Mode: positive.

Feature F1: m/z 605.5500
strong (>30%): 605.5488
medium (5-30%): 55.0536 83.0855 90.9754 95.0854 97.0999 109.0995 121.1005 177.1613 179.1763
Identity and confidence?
Main product ions: 97.0999 C7H13+, 83.0855 C6H11+, 55.0536 C4H7+. Best ion formula, uncertain: C39H73O4+. (p = 0.89).

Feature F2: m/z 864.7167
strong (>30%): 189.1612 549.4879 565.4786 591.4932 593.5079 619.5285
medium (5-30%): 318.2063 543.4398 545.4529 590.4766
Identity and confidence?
Unknown.

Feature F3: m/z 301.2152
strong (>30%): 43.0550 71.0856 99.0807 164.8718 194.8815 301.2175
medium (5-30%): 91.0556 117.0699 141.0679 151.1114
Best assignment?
Fragment formulas: 99.0807 C6H11O+, 71.0856 C5H11+, 43.0550 C3H7+. Best ion formula, uncertain: C20H29O2+. (p = 0.85).
Ranked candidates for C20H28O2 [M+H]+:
- Etynodiol, C#CC1(O)CCC2C3CCC4=CC(O)CCC4C3CCC21C: 0.19
- Norgesterone, C=CC1(O)CCC2C3CCC4=C(CCC(=O)C4)C3CCC21C: 0.05
- none of these: 0.76

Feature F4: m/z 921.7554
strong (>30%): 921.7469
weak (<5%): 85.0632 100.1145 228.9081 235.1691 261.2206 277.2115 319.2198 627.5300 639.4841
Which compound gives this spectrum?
Unassigned.

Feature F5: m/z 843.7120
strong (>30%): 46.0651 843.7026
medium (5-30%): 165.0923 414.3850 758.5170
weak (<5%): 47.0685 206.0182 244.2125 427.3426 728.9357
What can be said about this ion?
By mass alone: 46.0651 C2H8N+.

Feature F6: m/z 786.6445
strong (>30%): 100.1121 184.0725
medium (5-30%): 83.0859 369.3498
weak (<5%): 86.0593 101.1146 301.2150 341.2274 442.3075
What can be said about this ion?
By mass alone: 100.1121 C6H14N+, 83.0859 C6H11+.

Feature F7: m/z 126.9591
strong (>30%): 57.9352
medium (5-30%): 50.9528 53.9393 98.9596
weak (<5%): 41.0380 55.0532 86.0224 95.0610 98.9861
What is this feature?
Likely inorganic or metal-containing ion. (p = 0.80).

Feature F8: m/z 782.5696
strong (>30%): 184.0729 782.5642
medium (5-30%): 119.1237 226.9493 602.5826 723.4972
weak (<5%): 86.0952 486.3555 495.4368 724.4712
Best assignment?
Assigned ions: 723.4972 C41H72O8P+, 602.5826 C40H76NO2+, 184.0729 C5H15NO4P+. C44H81NO8P+; most likely C44H80NO8P as [M+H]+. No structure assigned. (p = 0.77).

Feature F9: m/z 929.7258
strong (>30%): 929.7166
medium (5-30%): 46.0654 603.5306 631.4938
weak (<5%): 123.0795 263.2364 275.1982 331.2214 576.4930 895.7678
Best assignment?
By mass alone: 46.0654 C2H8N+.

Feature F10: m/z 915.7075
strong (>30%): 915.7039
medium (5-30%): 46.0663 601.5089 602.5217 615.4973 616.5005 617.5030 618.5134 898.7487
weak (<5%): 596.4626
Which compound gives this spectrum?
By mass alone: 46.0663 C2H8N+.

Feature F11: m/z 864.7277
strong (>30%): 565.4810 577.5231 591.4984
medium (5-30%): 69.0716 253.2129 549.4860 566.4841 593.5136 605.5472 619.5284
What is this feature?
Not annotated.

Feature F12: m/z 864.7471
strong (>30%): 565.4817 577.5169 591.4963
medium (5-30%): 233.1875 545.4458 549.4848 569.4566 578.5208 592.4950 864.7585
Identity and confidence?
No annotation.

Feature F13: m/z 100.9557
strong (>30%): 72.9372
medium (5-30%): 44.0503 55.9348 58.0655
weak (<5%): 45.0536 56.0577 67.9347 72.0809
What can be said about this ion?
Likely inorganic or metal-containing ion. (p = 0.80).

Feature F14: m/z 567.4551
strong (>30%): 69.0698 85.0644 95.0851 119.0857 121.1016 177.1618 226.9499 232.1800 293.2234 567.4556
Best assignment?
By mass alone: 121.1016 C9H13+, 119.0857 C9H11+, 95.0851 C7H11+, 69.0698 C5H9+.

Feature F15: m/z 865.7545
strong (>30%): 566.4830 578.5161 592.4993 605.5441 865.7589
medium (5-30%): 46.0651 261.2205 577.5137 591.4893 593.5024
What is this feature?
By mass alone: 46.0651 C2H8N+.

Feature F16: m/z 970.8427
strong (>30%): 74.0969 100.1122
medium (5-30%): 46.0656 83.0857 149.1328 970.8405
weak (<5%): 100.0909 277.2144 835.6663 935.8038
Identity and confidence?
By mass alone: 149.1328 C11H17+, 100.1122 C6H14N+, 83.0857 C6H11+, 74.0969 C4H12N+, 46.0656 C2H8N+.

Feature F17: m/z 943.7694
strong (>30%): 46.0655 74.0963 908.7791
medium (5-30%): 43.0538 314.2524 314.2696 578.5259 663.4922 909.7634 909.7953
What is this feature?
By mass alone: 74.0963 C4H12N+, 46.0655 C2H8N+, 43.0538 C3H7+.

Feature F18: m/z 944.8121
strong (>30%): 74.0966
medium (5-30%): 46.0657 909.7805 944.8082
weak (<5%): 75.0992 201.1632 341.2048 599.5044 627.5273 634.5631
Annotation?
By mass alone: 74.0966 C4H12N+, 46.0657 C2H8N+.

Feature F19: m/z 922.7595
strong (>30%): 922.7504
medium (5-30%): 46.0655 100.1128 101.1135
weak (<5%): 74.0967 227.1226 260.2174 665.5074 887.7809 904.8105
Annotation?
By mass alone: 100.1128 C6H14N+, 74.0967 C4H12N+, 46.0655 C2H8N+.

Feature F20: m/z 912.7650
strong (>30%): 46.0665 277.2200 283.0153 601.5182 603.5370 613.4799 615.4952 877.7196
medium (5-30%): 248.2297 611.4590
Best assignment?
Best ion formula, uncertain: C57H102NO7+. A better scan would help confirm this. (p = 0.78).

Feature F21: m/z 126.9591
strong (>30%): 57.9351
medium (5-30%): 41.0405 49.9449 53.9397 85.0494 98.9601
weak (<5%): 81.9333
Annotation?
Likely inorganic or metal-containing ion. (p = 0.80).

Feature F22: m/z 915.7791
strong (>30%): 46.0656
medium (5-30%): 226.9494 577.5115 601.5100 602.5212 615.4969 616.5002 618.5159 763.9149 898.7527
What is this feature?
Neutral losses: NH3 to 898.7527. By mass alone: 46.0656 C2H8N+.

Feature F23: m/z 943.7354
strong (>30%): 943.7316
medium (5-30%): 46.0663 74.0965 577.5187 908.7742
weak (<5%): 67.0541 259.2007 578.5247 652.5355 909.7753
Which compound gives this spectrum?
By mass alone: 74.0965 C4H12N+, 67.0541 C5H7+, 46.0663 C2H8N+.

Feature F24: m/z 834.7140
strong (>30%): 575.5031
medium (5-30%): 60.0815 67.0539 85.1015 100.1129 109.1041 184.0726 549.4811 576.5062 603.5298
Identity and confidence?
By mass alone: 100.1129 C6H14N+, 85.1015 C6H13+, 67.0539 C5H7+, 60.0815 C3H10N+.

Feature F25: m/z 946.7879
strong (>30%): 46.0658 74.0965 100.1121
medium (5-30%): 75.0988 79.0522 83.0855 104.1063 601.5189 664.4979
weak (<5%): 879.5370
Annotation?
Fragments: 601.5189 C39H69O4+, 83.0855 C6H11+. Best ion formula, uncertain: C61H104NO6+. (p = 0.74).

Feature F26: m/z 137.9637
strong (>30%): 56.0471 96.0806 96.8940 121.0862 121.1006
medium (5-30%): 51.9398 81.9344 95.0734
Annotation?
Not annotated.

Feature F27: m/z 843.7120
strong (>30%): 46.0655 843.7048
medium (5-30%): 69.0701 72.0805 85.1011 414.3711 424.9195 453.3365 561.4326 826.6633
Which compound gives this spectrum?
By mass alone: 85.1011 C6H13+, 72.0805 C4H10N+, 69.0701 C5H9+, 46.0655 C2H8N+.

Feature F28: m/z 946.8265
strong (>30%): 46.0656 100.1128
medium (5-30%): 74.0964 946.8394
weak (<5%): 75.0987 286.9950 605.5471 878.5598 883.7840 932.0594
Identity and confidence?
By mass alone: 100.1128 C6H14N+, 74.0964 C4H12N+, 46.0656 C2H8N+.

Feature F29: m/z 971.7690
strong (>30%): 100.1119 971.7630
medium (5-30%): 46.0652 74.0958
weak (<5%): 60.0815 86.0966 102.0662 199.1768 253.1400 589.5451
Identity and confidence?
By mass alone: 100.1119 C6H14N+, 74.0958 C4H12N+, 46.0652 C2H8N+.

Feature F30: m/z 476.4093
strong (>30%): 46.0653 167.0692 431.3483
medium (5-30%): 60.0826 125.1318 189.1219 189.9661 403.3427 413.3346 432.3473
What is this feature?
Candidate ion formulas, none certain: C30H54NO3+ 0.73. Top candidate: [M+H]+ of C30H53NO3. Assuming C30H54NO3+: fragment formulas: 431.3483 C28H47O3+, 46.0653 C2H8N+.

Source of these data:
Source: Homo sapiens
MS platform: 6545 Q-TOF LC/MS
Study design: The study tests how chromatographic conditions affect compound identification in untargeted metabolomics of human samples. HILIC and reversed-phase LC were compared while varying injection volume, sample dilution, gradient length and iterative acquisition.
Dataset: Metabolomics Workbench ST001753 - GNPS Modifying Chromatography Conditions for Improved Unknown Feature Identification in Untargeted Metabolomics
